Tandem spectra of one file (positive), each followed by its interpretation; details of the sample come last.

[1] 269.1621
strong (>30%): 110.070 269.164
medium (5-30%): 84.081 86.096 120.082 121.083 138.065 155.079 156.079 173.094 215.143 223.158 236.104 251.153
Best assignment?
Losses from the precursor: H2O to 251.153, CH2O2 to 223.158. Tentatively Histidinyl-Leucine, CC(C)CC(NC(=O)C(N)Cc1c[nH]cn1)C(=O)O or a related isomer (C12H20N4O3, [M+H]+). Likely class: Carboxylic acids and derivatives. (p = 0.58). Retention 1.6 min.

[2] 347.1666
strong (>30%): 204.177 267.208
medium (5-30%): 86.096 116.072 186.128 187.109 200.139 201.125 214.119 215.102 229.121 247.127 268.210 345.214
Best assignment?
Losses from the precursor: SO3 to 267.208. Low-mass fragments fit 116.072 C5H10NO2+, 86.096 C5H12N+. Formula: undetermined. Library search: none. Retention 2.3 min.

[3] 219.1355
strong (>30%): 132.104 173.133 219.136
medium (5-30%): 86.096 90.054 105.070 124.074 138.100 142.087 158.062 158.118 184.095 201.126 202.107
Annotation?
Losses from the precursor: H2O to 201.126. Tentative composition C9H19N2O4+. Retention 1.6 min.

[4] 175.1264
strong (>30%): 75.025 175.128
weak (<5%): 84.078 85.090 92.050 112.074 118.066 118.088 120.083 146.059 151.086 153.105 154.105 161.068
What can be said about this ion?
Ranked ion formulas (unconfirmed): C8H19N2S+, score 0.09. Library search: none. Retention 2.0 min.

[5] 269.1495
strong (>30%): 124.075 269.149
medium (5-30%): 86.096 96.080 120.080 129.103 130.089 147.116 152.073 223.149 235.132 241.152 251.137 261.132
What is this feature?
Losses from the precursor: H2O to 251.137. C13H21N2O4+; most likely C13H20N2O4 as [M+H]+. No structure assigned. (p = 0.80). Retention 2.3 min.

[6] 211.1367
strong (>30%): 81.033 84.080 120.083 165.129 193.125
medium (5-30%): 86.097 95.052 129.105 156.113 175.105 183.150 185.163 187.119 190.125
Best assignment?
Losses from the precursor: H2O to 193.125. Formula: undetermined. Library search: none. Retention 2.2 min.

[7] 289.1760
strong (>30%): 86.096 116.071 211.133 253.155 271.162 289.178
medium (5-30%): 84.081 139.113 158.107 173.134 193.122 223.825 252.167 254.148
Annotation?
Losses from the precursor: 2 H2O to 253.155, C8H13NO5 to 86.096. Low-mass fragments fit 139.113 C9H15O+, 116.071 C5H10NO2+, 86.096 C5H12N+, 84.081 C5H10N+. Ranked ion formulas (unconfirmed): C13H25N2O5+, score 0.76. Top candidate: [M+H]+ of C13H24N2O5. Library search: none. Retention 2.8 min.

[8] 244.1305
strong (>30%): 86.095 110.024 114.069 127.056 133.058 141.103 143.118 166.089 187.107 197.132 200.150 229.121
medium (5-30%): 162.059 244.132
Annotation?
Low-mass fragments fit 86.095 C5H12N+. Formula: undetermined. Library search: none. Retention 1.2 min.

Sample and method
Sample origin: Mus musculus
Acquired on: maXis
Health: NASH, obesity, CD8KO
Strain: C57Bl/6
Method: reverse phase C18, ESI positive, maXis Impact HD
Material: feces
Treatment: high-fat diet
Time: 6 months
Extract: ethanol-water (9:1)
Antibiotics: none
Genotype: Cd8a knockout
Study: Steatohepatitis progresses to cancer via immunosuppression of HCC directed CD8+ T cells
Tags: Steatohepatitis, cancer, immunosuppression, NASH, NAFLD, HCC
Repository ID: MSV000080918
